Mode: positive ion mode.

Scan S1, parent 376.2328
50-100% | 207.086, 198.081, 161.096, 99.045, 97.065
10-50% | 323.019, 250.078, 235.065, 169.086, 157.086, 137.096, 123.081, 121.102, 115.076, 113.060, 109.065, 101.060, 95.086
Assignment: Small ions: 123.081 C8H11O+, 121.102 C9H13+, 115.076 C6H11O2+, 113.060 C6H9O2+, 109.065 C7H9O+, 101.060 C5H9O2+, 99.045 C5H7O2+, 97.065 C6H9O+, 95.086 C7H11+. No formula scored well. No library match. tR 703 s.

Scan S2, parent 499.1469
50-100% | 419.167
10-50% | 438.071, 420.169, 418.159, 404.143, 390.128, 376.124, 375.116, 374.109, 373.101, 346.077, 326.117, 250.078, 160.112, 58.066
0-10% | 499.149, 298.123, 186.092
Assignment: Small ions: 160.112 C11H14N+, 58.066 C3H8N+. No formula scored well. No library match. tR 703 s.

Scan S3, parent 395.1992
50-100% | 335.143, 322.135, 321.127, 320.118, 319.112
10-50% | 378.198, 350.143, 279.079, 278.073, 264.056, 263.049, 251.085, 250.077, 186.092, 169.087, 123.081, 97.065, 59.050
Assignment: Losses from the precursor: C2H7N to 350.143. Small ions: 123.081 C8H11O+, 97.065 C6H9O+, 59.050 C3H7O+. No formula scored well. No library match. tR 709 s.

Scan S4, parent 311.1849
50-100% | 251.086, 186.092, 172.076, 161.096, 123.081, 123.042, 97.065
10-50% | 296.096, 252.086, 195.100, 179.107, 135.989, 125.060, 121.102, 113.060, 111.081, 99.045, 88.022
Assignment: Small ions: 125.060 C7H9O2+, 123.081 C8H11O+, 121.102 C9H13+, 113.060 C6H9O2+, 111.081 C7H11O+, 99.045 C5H7O2+, 97.065 C6H9O+. No formula scored well. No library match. tR 706 s.

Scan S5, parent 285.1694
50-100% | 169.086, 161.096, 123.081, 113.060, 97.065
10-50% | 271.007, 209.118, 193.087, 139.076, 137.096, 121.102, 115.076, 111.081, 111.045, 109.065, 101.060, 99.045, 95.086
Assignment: C15H25O5+; most likely C15H24O5 as [M+H]+. No structure assigned. tR 704 s.
Peak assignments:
- 209.118 = C12H17O3+
- 169.086 = C9H13O3+
- 139.076 = C8H11O2+
- 137.096 = C9H13O+
- 123.081 = C8H11O+
- 121.102 = C9H13+
- 115.076 = C6H11O2+
- 113.060 = C6H9O2+
- 111.081 = C7H11O+
- 111.045 = C6H7O2+
- 109.065 = C7H9O+
- 101.060 = C5H9O2+
- 99.045 = C5H7O2+
- 97.065 = C6H9O+
- 95.086 = C7H11+

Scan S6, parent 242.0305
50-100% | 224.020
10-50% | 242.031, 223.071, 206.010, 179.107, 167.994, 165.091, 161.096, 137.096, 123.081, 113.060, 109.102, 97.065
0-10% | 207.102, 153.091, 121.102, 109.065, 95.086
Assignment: Tentative composition C10H12NO2S2+. tR 704 s.
Peak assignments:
- 242.031 = precursor
- 224.020 = C10H10NOS2+
- 206.010 = C10H8NS2+
- 167.994 = C7H6NS2+
- 123.081 = C8H11O+
- 113.060 = C6H9O2+
- 109.065 = C7H9O+
- 97.065 = C6H9O+
- 95.086 = C7H11+

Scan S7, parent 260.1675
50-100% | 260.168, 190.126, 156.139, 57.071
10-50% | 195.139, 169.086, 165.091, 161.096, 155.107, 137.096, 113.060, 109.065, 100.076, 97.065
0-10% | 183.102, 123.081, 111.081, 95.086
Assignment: Small ions: 113.060 C6H9O2+, 111.081 C7H11O+, 100.076 C5H10NO+, 97.065 C6H9O+, 95.086 C7H11+, 57.071 C4H9+. Tentative formulas, best first: C13H26NO2S+, score 0.36. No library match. tR 703 s.

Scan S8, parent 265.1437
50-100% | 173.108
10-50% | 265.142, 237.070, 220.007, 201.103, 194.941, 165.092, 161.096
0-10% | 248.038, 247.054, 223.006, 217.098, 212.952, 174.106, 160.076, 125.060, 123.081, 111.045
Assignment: Tentative composition C15H21O4+. tR 706 s.

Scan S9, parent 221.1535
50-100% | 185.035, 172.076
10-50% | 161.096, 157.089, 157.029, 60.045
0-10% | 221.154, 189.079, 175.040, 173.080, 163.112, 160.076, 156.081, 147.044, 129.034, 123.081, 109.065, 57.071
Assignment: Tentative composition C14H21O2+. Another ion of the same compound would help confirm this. Some main peaks are unassigned, so the spectrum may be mixed. tR 707 s.

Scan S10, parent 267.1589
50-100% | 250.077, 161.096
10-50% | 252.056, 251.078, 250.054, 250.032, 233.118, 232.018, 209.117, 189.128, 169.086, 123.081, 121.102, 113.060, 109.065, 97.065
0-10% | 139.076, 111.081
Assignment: Composition C15H23O4+; not identified further. tR 703 s.
Peak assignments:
- 233.118 = C14H17O3+
- 209.117 = C12H17O3+
- 189.128 = C13H17O+
- 169.086 = C9H13O3+
- 161.096 = C11H13O+
- 139.076 = C8H11O2+
- 123.081 = C8H11O+
- 121.102 = C9H13+
- 113.060 = C6H9O2+
- 111.081 = C7H11O+
- 109.065 = C7H9O+
- 97.065 = C6H9O+

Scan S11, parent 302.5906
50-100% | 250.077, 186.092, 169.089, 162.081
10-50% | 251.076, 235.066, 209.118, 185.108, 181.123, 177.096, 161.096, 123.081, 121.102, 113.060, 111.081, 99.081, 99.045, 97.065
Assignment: Small ions: 99.081 C6H11O+, 99.045 C5H7O2+, 97.065 C6H9O+. No formula scored well. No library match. tR 704 s.

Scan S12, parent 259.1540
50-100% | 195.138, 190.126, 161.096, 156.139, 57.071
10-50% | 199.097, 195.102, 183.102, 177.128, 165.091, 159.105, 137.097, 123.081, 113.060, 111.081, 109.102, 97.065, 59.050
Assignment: Tentative composition C13H23O5+. Another ion of the same compound would help confirm this. tR 705 s.
Peak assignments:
- 199.097 = C10H15O4+
- 195.138 = C12H19O2+
- 195.102 = C11H15O3+
- 183.102 = C10H15O3+
- 177.128 = C12H17O+
- 165.091 = C10H13O2+
- 161.096 = C11H13O+
- 137.097 = C9H13O+
- 123.081 = C8H11O+
- 113.060 = C6H9O2+
- 111.081 = C7H11O+
- 109.102 = C8H13+
- 97.065 = C6H9O+
- 59.050 = C3H7O+
- 57.071 = C4H9+

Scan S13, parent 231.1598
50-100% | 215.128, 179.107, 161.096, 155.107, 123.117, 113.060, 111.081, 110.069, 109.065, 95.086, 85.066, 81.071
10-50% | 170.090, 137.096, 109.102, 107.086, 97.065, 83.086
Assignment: Small ions: 123.117 C9H15+, 113.060 C6H9O2+, 111.081 C7H11O+, 109.102 C8H13+, 97.065 C6H9O+, 95.086 C7H11+, 85.066 C5H9O+, 83.086 C6H11+, 81.071 C6H9+. No formula scored well. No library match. tR 707 s.

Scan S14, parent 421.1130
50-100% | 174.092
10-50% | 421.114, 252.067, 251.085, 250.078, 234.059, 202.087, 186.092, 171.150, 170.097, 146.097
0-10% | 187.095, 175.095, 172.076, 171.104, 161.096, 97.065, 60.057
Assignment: Small ions: 146.097 C10H12N+, 97.065 C6H9O+. No formula scored well. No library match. tR 705 s.

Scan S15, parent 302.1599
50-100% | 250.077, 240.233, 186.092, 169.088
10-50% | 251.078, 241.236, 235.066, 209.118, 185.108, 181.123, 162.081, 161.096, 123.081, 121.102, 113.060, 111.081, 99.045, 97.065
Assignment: Small ions: 123.081 C8H11O+, 121.102 C9H13+, 113.060 C6H9O2+, 111.081 C7H11O+, 99.045 C5H7O2+, 97.065 C6H9O+. No formula scored well. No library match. tR 706 s.

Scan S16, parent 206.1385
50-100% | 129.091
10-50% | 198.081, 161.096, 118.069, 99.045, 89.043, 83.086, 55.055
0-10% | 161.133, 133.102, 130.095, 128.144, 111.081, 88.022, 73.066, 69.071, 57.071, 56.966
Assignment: Tentative composition C9H20NO4+. tR 707 s.
Peak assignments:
- 129.091 = C7H13O2+
- 128.144 = C8H18N+
- 111.081 = C7H11O+
- 99.045 = C5H7O2+
- 83.086 = C6H11+
- 73.066 = C4H9O+
- 69.071 = C5H9+
- 57.071 = C4H9+
- 55.055 = C4H7+

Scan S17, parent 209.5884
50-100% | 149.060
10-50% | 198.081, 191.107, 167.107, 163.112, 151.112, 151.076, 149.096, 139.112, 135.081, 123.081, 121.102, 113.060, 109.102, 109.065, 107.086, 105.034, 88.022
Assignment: No formula scored well. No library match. tR 706 s.

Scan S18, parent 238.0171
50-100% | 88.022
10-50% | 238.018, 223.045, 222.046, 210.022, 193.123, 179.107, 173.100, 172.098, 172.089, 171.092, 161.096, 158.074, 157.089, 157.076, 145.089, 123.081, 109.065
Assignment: Losses from the precursor: CO to 210.022. No formula scored well. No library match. tR 705 s.

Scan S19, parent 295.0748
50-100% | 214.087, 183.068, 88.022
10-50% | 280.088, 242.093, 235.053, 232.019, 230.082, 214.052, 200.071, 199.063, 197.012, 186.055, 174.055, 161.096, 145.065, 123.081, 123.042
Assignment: Tentative formulas, best first: C13H15N2O4S+, score 0.83. Top candidate: [M+H]+ of C13H14N2O4S. If C13H15N2O4S+: main product ions: 230.082 C13H12NO3+, 214.087 C13H12NO2+, 200.071 C12H10NO2+, 186.055 C11H8NO2+, 174.055 C10H8NO2+, 161.096 C11H13O+, 145.065 C10H9O+, 123.081 C8H11O+, 88.022 C3H6NS+. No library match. tR 708 s.

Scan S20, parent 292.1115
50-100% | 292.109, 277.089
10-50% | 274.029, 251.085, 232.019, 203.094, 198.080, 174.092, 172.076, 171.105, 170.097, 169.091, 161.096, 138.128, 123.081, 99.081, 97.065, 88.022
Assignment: Tentative formulas, best first: C14H18N3O2S+, score 0.83; C16H19ClNO2+, score 0.11. Top candidate: [M+H]+ of C14H17N3O2S. If C14H18N3O2S+: peaks explained: 251.085 C12H15N2O2S+, 172.076 C11H10NO+, 161.096 C11H13O+, 123.081 C8H11O+, 99.081 C6H11O+, 97.065 C6H9O+, 88.022 C3H6NS+. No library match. tR 705 s.

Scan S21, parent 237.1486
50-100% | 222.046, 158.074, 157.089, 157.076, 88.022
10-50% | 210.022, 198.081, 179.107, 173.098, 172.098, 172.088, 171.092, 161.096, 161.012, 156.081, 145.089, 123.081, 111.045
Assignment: C14H21O3+; most likely C14H20O3 as [M+H]+. No structure assigned. tR 704 s.

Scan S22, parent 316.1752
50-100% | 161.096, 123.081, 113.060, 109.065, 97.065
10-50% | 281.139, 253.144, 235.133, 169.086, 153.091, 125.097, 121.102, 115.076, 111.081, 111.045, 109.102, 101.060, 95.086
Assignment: Tentative composition C15H26NO6+. tR 706 s.
Peak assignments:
- 281.139 = C15H21O5+
- 253.144 = C14H21O4+
- 235.133 = C14H19O3+
- 169.086 = C9H13O3+
- 161.096 = C11H13O+
- 153.091 = C9H13O2+
- 125.097 = C8H13O+
- 123.081 = C8H11O+
- 121.102 = C9H13+
- 115.076 = C6H11O2+
- 113.060 = C6H9O2+
- 111.081 = C7H11O+
- 111.045 = C6H7O2+
- 109.102 = C8H13+
- 109.065 = C7H9O+
- 101.060 = C5H9O2+
- 97.065 = C6H9O+
- 95.086 = C7H11+

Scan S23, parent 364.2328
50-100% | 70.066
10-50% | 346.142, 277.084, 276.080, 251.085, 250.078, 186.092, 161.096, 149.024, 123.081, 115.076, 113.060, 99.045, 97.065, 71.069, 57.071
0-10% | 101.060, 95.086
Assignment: Tentative composition C17H34NO7+. tR 706 s.
Peak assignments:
- 186.092 = C12H12NO+
- 161.096 = C11H13O+
- 149.024 = C8H5O3+
- 123.081 = C8H11O+
- 115.076 = C6H11O2+
- 113.060 = C6H9O2+
- 101.060 = C5H9O2+
- 99.045 = C5H7O2+
- 97.065 = C6H9O+
- 95.086 = C7H11+
- 70.066 = C4H8N+
- 57.071 = C4H9+

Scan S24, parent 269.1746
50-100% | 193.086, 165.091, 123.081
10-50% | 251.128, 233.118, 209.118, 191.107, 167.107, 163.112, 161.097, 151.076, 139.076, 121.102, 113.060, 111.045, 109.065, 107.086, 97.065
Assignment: Composition C15H25O4+; not identified further. tR 706 s.
Peak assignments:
- 209.118 = C12H17O3+
- 191.107 = C12H15O2+
- 167.107 = C10H15O2+
- 165.091 = C10H13O2+
- 163.112 = C11H15O+
- 151.076 = C9H11O2+
- 139.076 = C8H11O2+
- 123.081 = C8H11O+
- 121.102 = C9H13+
- 113.060 = C6H9O2+
- 111.045 = C6H7O2+
- 109.065 = C7H9O+
- 107.086 = C8H11+
- 97.065 = C6H9O+

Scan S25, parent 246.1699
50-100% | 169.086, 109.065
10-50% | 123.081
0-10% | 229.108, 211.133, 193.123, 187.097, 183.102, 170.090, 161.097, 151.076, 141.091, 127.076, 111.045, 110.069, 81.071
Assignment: C12H24NO4+; most likely C12H20O4 as [M+NH4]+. No structure assigned. tR 704 s.
Peak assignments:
- 187.097 = C9H15O4+
- 169.086 = C9H13O3+
- 151.076 = C9H11O2+
- 141.091 = C8H13O2+
- 123.081 = C8H11O+
- 111.045 = C6H7O2+
- 109.065 = C7H9O+
- 81.071 = C6H9+

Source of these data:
Source given for the study: environmental samples
Material: fracking fluid
Method: amino acid targeted analysis
Data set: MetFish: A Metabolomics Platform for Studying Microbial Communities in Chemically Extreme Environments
